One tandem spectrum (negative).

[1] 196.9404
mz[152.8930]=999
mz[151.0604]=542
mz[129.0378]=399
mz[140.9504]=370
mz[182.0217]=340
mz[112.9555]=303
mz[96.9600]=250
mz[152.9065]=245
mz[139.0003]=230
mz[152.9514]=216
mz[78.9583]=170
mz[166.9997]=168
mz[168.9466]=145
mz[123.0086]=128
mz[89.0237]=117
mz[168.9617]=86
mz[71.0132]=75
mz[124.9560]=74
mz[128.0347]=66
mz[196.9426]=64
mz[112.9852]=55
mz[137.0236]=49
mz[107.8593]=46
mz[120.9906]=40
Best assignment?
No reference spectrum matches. Formula: undetermined. The spectrum may be mixed. Retention 2.3 min. Energy setting: 40.

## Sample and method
Species: Triticum aestivum
Instrument: Thermo Q Exactive HF-X Orbitrap
Method: negative polarity, C18
Extract: 80% methanol
Material: grain
Strain: Zhoumai 22
Run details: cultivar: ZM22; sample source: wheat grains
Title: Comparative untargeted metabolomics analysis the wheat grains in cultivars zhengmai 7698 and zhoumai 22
